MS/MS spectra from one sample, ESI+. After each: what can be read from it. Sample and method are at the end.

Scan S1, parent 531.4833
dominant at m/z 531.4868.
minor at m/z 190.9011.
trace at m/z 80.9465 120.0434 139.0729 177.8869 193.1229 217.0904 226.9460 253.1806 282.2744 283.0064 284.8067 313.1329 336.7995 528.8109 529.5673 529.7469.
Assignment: The ion is C32H64N2NaO2+. Another ion of the same compound would help confirm this. Observed at 9.3 min.

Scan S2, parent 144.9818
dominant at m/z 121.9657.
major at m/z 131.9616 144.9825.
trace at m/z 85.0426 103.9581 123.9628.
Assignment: Likely inorganic or metal-containing ion. Confidence 0.80. Observed at 9.4 min.

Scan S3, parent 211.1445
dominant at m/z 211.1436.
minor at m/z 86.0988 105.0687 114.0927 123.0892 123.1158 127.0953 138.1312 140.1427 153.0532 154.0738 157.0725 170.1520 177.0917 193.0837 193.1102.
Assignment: Best ion formula, uncertain: C11H19N2O2+. Observed at 9.4 min.

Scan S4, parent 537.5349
dominant at m/z 282.2796 [C18H36NO+].
major at m/z 281.2950 [C18H37N2+] 283.2838 299.3054 [C18H39N2O+] 537.5331 [C34H69N2O2+ precursor].
minor at m/z 284.2824 300.3066.
trace at m/z 90.9814 98.0799 111.0694 254.0802 268.9839 489.8020 491.8338.
Assignment: Likely formula C34H68N2O2 ([M+H]+, ion C34H69N2O2+). This scan alone may not settle the call. Confidence 0.76. Observed at 9.4 min.
Candidates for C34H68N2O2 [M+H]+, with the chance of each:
0.21 N-[2-(hexadecanoylamino)ethyl]hexadecanamide, CCCCCCCCCCCCCCCC(=O)NCCNC(=O)CCCCCCCCCCCCCCC
0.03 2-hexyl-N-[2-(2-hexyldecanoylamino)ethyl]decanamide, CCCCCCCCC(CCCCCC)C(=O)NCCNC(=O)C(CCCCCC)CCCCCCCC
0.76 none of these

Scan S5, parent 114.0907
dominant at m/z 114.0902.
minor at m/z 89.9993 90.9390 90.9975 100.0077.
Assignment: Best ion formula, uncertain: C6H12NO+. This scan alone may not settle the call. Observed at 9.5 min.

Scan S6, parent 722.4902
dominant at m/z 663.4535 [C42H64O4P+ (loss of C2H5NO)] 685.4354.
major at m/z 495.2644 [C30H40O4P+] 664.4567.
minor at m/z 251.0479 327.0787 383.1414 439.2036 [C26H32O4P+] 440.2115 496.2675 551.3314 607.3917 [C38H56O4P+] 608.3926 665.4626 686.4438 [C44H63O4P+•].
trace at m/z 497.2748.
Assignment: Best ion formula, uncertain: C44H69NO5P+. Confidence 0.58. Observed at 9.6 min.

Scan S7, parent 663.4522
dominant at m/z 607.3878 [C38H56O4P+ (loss of C4H8)] 663.4550 [C42H64O4P+ precursor].
major at m/z 439.2067 495.2698 551.3300 [C34H48O4P+] 608.3978 [C38H57O4P+•].
minor at m/z 196.0733 327.0875 383.1457 384.1548 440.2057 441.2226 496.2674 497.2663 609.4017.
trace at m/z 191.9018 328.0806 660.4656.
Assignment: Best ion formula, uncertain: C42H64O4P+. This scan alone may not settle the call. Confidence 0.89. Observed at 9.6 min.
Candidates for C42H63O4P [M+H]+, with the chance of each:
0.12 Tris(2,4-di-tert-butylphenyl)phosphate, CC(C)(C)c1ccc(OP(=O)(Oc2ccc(C(C)(C)C)cc2C(C)(C)C)Oc2ccc(C(C)(C)C)cc2C(C)(C)C)c(C(C)(C)C)c1
0.03 tris(2,6-ditert-butylphenyl) phosphate, CC(C)(C)c1cccc(C(C)(C)C)c1OP(=O)(Oc1c(C(C)(C)C)cccc1C(C)(C)C)Oc1c(C(C)(C)C)cccc1C(C)(C)C
0.85 none of these

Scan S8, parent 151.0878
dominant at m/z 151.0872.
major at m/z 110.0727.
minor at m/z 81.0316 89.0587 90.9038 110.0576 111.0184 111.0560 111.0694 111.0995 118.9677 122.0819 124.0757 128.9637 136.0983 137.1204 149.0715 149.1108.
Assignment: Best ion formula, uncertain: C8H11N2O+. This scan alone may not settle the call. Observed at 9.6 min.

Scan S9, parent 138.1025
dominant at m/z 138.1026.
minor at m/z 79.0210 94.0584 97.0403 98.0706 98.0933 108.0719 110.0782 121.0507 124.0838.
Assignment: The ion is C7H12N3+. This scan alone may not settle the call. Observed at 9.6 min.

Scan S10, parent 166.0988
dominant at m/z 166.0966 [C8H12N3O+ precursor].
major at m/z 124.0865 [C6H10N3+ (loss of C2H2O)].
minor at m/z 107.0663 120.0768 125.0801 126.0663 [C5H8N3O+ (loss of C3H4)] 139.0995.
trace at m/z 83.0598 [C4H7N2+ (loss of C4H5NO)] 84.0816 [C5H10N+ (loss of C3H2N2O)] 85.0852 93.0643 121.0797 123.0701 126.0523 127.0857 138.0539 148.0906 149.0746.
Assignment: Likely formula C8H11N3O ([M+H]+, ion C8H12N3O+). This scan alone may not settle the call. Confidence 0.76. Observed at 9.7 min.
Candidates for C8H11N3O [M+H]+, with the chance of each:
0.07 N-(2,5-dimethylpyrimidin-4-yl)acetamide, CC(=O)Nc1nc(C)ncc1C (in silico)
0.03 CC(=O)Nc1cnc(C)nc1C (in silico)
0.03 CC(=O)Nc1nc(C)cnc1C (in silico)
0.87 none of these

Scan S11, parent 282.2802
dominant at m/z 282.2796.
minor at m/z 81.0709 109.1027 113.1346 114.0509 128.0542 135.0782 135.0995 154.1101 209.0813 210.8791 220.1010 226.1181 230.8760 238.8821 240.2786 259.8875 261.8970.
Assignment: Best ion formula, uncertain: C18H36NO+. This scan alone may not settle the call. Observed at 9.8 min.

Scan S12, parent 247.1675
dominant at m/z 124.0874 [C6H10N3+].
minor at m/z 83.0583 91.0554 107.0579 123.0687 125.0826 [C5H9N4+] 148.0858 [C8H10N3+ (loss of C4H9N3)] 162.9993 163.9755 165.1068 173.0715 188.0788 189.0785 189.1664 203.1170 205.1112 229.1438.
trace at m/z 124.1609.
Assignment: Best ion formula, uncertain: C12H19N6+. Confidence 0.71. Observed at 9.9 min.

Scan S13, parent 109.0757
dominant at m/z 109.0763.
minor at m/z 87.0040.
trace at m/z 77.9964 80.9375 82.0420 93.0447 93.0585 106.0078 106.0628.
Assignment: Best ion formula, uncertain: C6H9N2+. Observed at 9.9 min.

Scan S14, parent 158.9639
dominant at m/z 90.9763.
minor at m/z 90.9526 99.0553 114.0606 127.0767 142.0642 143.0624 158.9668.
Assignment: Likely salt cluster ion: C2H2O4Na3+. This scan alone may not settle the call. Confidence 0.95. Observed at 9.9 min.

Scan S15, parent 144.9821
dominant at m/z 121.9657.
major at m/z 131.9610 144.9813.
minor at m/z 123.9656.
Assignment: Likely inorganic or metal-containing ion. Confidence 0.80. Observed at 9.9 min.

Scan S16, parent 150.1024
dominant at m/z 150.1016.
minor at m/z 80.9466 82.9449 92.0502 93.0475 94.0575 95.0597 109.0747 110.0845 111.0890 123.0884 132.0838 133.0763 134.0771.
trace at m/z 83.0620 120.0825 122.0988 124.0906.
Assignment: Best ion formula, uncertain: C8H12N3+. Observed at 10.0 min.

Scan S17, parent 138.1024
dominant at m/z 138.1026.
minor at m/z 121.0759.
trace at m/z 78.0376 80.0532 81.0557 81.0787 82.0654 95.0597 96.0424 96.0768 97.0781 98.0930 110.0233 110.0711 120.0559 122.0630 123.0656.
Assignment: The ion is C7H12N3+. Observed at 10.0 min.

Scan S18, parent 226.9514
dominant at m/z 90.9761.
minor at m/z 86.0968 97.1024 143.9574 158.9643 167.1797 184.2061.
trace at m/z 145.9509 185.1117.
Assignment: Likely salt cluster ion: C3H3O6Na4+. This scan alone may not settle the call. Confidence 0.95. Observed at 10.0 min.

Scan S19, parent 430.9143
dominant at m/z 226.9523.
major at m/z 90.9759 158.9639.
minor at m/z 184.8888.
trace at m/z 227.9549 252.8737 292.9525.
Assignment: Likely inorganic or metal-containing ion. Confidence 0.80. Observed at 10.0 min.

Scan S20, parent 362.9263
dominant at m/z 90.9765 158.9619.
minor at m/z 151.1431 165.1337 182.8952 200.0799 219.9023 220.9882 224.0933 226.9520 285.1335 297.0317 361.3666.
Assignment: Likely salt cluster ion: C5H5O10Na6+. Confidence 0.97. Observed at 10.0 min.

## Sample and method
Acquired on: maXis
Sample: run type: blank; method: C18 reverse phase, positive ESI, maXis Impact HD
Dataset: HMP cultures full set
MassIVE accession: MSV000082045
